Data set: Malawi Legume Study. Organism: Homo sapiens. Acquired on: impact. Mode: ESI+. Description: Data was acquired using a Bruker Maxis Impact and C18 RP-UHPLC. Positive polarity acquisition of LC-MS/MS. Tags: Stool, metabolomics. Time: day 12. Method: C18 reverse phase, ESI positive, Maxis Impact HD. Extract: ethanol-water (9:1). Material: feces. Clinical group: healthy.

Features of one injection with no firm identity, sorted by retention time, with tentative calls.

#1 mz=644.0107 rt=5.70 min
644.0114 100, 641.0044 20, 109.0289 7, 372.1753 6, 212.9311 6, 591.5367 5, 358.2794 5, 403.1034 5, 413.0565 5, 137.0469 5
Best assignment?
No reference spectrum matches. No confident formula. By mass alone: 109.0289 C6H5O2+.

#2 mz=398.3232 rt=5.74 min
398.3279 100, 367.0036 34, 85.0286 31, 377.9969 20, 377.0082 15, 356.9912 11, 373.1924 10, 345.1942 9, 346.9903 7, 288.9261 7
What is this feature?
Tentative composition C23H44NO4+. This scan alone may not settle the call.

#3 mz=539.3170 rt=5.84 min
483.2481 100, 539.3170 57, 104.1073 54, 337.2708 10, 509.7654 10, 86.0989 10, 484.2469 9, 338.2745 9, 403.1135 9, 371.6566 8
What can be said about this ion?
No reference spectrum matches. No confident formula. By mass alone: 104.1073 C5H14NO+. Commonly read as 104.1073 (choline), though other structures fit.

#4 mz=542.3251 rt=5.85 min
542.3222 100, 483.2473 47 C23H41NaO7P+ (loss of C3H9N), 104.1078 40 C5H14NO+, 539.3071 22, 484.2498 18, 539.8121 14, 146.9790 14, 540.3199 7, 483.1680 6, 403.2123 5
What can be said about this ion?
Probably LPC 18:2, C26H50NO7P, as [M+Na]+. Another ion of the same compound would help confirm this.

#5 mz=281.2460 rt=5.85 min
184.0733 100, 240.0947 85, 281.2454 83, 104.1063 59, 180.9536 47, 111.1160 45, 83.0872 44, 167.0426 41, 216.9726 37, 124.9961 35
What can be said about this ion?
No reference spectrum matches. No confident formula. By mass alone: 111.1160 C8H15+.

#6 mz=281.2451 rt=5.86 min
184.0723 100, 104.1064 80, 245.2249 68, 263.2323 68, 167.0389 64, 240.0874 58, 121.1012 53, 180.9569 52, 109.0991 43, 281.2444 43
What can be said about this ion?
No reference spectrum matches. No confident formula. Neutral losses: H2O to 263.2323. By mass alone: 104.1064 C5H14NO+. Commonly read as 104.1064 (choline), though other structures fit.

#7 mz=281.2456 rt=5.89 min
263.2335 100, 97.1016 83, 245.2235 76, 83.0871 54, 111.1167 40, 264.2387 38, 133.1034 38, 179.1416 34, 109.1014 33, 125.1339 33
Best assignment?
Composition C18H33O2+; not identified further. This scan alone may not settle the call.

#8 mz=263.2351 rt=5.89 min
263.2341 100 C18H31O+ (precursor), 245.2263 44 C18H29+ (loss of H2O), 109.1013 17 C8H13+ (loss of C10H18O), 135.1162 16 C10H15+ (loss of C8H16O), 107.0848 14 C8H11+ (loss of C10H20O), 149.1300 12, 121.1017 11 C9H13+ (loss of C9H18O), 123.1159 11 C9H15+ (loss of C9H16O), 93.0697 11 C7H9+ (loss of C11H22O), 95.0853 11 C7H11+ (loss of C11H20O)
Which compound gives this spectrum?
Tentative composition C18H31O+.

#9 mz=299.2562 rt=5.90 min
263.2345 100 C18H31O+ (loss of 2 H2O), 97.1017 76 C7H13+, 245.2234 66, 83.0869 64, 111.1160 54 C8H15+ (loss of C10H20O3), 95.0865 38 C7H11+, 81.0718 34, 133.1004 33 C10H13+ (loss of C8H22O3), 109.1012 29 C8H13+ (loss of C10H22O3), 147.1156 28 C11H15+ (loss of C7H20O3)
Identity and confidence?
Ion C18H35O3+, likely [M+H]+ of C18H34O3; structure open.
Structure candidates for C18H34O3 [M+H]+, most likely first: FA 18:1+1O, CCCCCCCCC1OC1CCCCCCCC(=O)O (0.30); 10-Oxooctadecanoic acid, CCCCCCCCC(=O)CCCCCCCCC(=O)O (0.05); 12-Oxooctadecanoic acid, CCCCCCC(=O)CCCCCCCCCCC(=O)O (0.04); other (0.61)

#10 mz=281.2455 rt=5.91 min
263.2359 100 C18H31O+ (loss of H2O), 83.0873 68, 245.2250 66 C18H29+ (loss of 2 H2O), 97.1021 59 C7H13+ (loss of C11H20O2), 111.1172 51 C8H15+ (loss of C10H18O2), 264.2380 28, 125.1316 28 C9H17+ (loss of C9H16O2), 109.1014 24 C8H13+ (loss of C10H20O2), 147.1158 23 C11H15+ (loss of C7H18O2), 95.0862 22 C7H11+ (loss of C11H22O2)
Annotation?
Ion C18H33O2+, likely [M+H]+ of C18H32O2; structure open. Class: Fatty Acyls.

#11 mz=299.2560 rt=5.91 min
263.2353 100 C18H31O+ (loss of 2 H2O), 97.1014 75 C7H13+, 83.0870 61, 245.2240 61 C18H29+ (loss of 3 H2O), 111.1162 49 C8H15+ (loss of C10H20O3), 109.1015 35 C8H13+ (loss of C10H22O3), 125.1320 32 C9H17+ (loss of C9H18O3), 95.0859 30 C7H11+, 179.1417 28, 147.1158 28 C11H15+ (loss of C7H20O3)
Best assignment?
Tentative composition C18H35O3+. This scan alone may not settle the call.

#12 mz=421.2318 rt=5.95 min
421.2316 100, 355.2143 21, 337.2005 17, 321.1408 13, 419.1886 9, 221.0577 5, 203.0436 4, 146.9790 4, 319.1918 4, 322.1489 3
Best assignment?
Composition C18H39NaO7P+; not identified further. This scan alone may not settle the call.

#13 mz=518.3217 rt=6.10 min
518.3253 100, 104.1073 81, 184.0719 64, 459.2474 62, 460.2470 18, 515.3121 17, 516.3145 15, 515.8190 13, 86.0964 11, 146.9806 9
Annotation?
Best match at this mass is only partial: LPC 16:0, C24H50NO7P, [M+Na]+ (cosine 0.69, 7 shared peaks). No confident formula. Neutral losses: C3H9N to 459.2474. By mass alone: 104.1073 C5H14NO+, 86.0964 C5H12N+. Commonly read as 104.1073 (choline), though other structures fit.

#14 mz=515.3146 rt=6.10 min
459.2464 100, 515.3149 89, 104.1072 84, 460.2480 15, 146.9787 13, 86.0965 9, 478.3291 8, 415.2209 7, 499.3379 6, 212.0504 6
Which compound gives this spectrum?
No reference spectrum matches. No confident formula. By mass alone: 104.1072 C5H14NO+, 86.0965 C5H12N+. Commonly read as 104.1072 (choline), though other structures fit.

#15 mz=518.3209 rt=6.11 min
518.3223 100 C24H50NNaO7P+ (precursor), 459.2477 61 C21H41NaO7P+ (loss of C3H9N), 104.1076 53 C5H14NO+, 184.0715 41, 515.3180 29, 460.2497 18, 515.8144 15, 313.2748 11 C19H37O3+, 516.3179 9, 146.9811 7 C2H5NaO4P+
What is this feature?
Tentatively the lipid LPC 16:0 (C24H50NO7P, [M+Na]+).

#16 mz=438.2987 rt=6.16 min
266.2838 100 C18H36N+ (loss of C3H9O6P), 438.2985 73 C21H45NO6P+ (precursor), 267.2864 18, 395.2650 13, 267.8933 11, 430.8380 11, 284.2945 8 C18H38NO+ (loss of C3H7O5P), 420.2791 7, 364.2665 6, 351.8800 6
What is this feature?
Ion C21H45NO6P+, likely [M+H]+ of C21H44NO6P; structure open.

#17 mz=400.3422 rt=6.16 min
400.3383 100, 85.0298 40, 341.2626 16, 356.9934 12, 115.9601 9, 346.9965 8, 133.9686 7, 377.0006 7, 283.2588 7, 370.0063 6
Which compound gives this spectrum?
Tentative composition C23H46NO4+.

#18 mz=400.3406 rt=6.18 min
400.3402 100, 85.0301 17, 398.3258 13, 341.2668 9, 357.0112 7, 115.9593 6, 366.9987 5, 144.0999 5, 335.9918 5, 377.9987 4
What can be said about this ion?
Tentative composition C23H46NO4+.

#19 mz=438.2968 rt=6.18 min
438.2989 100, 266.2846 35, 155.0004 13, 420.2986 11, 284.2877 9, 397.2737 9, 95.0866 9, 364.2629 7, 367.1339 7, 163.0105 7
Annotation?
Tentatively the lipid LPE O-16:1 (C21H44NO6P, [M+H]+).

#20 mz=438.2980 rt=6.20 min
438.2999 100 C21H45NO6P+ (precursor), 266.2824 52 C18H36N+ (loss of C3H9O6P), 284.2961 21 C18H38NO+ (loss of C3H7O5P), 267.2900 12, 364.2516 10, 151.1491 7, 155.0036 7, 425.2127 6, 395.2507 6, 293.9667 5
What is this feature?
Tentatively the lipid LPE O-16:1 (C21H44NO6P, [M+H]+).

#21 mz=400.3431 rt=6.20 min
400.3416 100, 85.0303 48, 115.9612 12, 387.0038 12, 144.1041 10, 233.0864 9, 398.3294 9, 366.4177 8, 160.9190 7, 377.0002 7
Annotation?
Tentative composition C23H46NO4+.

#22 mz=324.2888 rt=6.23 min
264.2669 100 C18H34N+ (loss of C2H4O2), 324.2861 38 C20H38NO2+ (precursor), 265.2704 26, 306.2780 26 C20H36NO+ (loss of H2O), 294.2783 12 C19H36NO+ (loss of CH2O), 307.2805 11, 252.2639 10, 282.2796 6 C18H36NO+ (loss of C2H2O), 247.2365 4, 291.1852 3
What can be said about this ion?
Composition C20H38NO2+; not identified further. This scan alone may not settle the call.

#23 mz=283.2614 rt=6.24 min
247.2393 100, 265.2511 95 C18H33O+ (loss of H2O), 153.1273 40 C10H17O+ (loss of C8H18O), 149.1328 38 C11H17+ (loss of C7H18O2), 95.0861 38 C7H11+ (loss of C11H24O2), 135.1136 35, 195.1721 35, 85.1031 35, 283.2620 34 C18H35O2+ (precursor), 83.0869 32
Which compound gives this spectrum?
Composition C18H35O2+; not identified further.

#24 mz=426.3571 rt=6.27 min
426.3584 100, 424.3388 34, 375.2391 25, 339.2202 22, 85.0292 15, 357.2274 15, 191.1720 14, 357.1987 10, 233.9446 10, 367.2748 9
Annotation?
Tentative composition C25H48NO4+.

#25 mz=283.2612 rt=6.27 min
247.2398 100 C18H31+ (loss of 2 H2O), 265.2504 89 C18H33O+ (loss of H2O), 95.0843 32 C7H11+ (loss of C11H24O2), 85.1041 31, 177.1620 31, 107.0882 27, 139.1101 25 C9H15O+ (loss of C9H20O), 97.1022 25 C7H13+ (loss of C11H22O2), 195.1770 25, 109.1012 24 C8H13+ (loss of C10H22O2)
What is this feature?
Tentative composition C18H35O2+.

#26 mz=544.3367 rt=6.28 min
544.3403 100 C26H52NNaO7P+ (precursor), 485.2665 75 C23H43NaO7P+ (loss of C3H9N), 104.1057 44 C5H14NO+, 486.2681 27, 542.3259 26, 146.9788 17, 541.3269 14, 494.0032 12, 86.0981 11, 122.1114 11
Identity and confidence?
Ion C26H52NNaO7P+, likely [M+Na]+ of C26H52NO7P; structure open.

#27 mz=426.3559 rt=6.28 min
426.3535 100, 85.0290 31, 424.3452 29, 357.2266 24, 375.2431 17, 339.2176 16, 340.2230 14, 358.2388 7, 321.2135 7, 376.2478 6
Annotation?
Composition C25H48NO4+; not identified further. This scan alone may not settle the call.

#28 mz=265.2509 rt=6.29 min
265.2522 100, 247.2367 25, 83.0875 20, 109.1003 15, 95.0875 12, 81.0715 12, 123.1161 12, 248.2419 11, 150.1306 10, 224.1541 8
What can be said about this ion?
Composition C18H33O+; not identified further. This scan alone may not settle the call.

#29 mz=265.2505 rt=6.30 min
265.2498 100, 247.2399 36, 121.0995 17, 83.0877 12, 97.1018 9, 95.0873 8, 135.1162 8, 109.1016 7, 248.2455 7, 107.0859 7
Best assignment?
Composition C18H33O+; not identified further. This scan alone may not settle the call.

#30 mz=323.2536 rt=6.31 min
323.2550 100 C18H36NaO3+ (precursor), 283.2631 19 C18H35O2+ (loss of HNaO), 265.2507 17, 247.2411 5 C18H31+ (loss of H5NaO3), 284.2678 4, 95.0861 4 C7H11+, 139.1116 4 C9H15O+ (loss of C9H21NaO2), 149.1330 3 C11H17+ (loss of C7H19NaO3), 135.1178 3, 143.1065 3 C8H15O2+ (loss of C10H21NaO)
Best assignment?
Tentative composition C18H36NaO3+.

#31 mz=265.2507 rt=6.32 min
265.2502 100 C18H33O+ (precursor), 247.2408 30 C18H31+ (loss of H2O), 97.1021 14 C7H13+ (loss of C11H20O), 83.0869 14, 248.2438 12, 121.1004 11 C9H13+ (loss of C9H20O), 135.1138 8, 109.1013 8 C8H13+ (loss of C10H20O), 95.0854 7 C7H11+ (loss of C11H22O), 123.1154 6 C9H15+ (loss of C9H18O)
Annotation?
Composition C18H33O+; not identified further.

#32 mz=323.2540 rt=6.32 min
323.2538 100 C18H36NaO3+ (precursor), 283.2620 20 C18H35O2+ (loss of HNaO), 265.2511 8, 247.2374 6, 135.1162 4 C10H15+ (loss of C8H21NaO3), 139.1121 2 C9H15O+ (loss of C9H21NaO2), 149.1302 2, 85.1034 2, 153.1225 2, 284.2634 1
Best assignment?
Tentative composition C18H36NaO3+.

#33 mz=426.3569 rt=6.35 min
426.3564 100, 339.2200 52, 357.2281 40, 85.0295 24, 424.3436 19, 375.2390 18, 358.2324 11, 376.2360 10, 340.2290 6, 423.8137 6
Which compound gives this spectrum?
Tentative composition C25H48NO4+. This scan alone may not settle the call.

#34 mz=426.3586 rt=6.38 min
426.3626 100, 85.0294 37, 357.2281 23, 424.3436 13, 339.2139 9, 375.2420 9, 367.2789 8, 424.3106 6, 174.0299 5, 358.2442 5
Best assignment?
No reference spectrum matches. No confident formula. By mass alone: 85.0294 C4H5O2+.
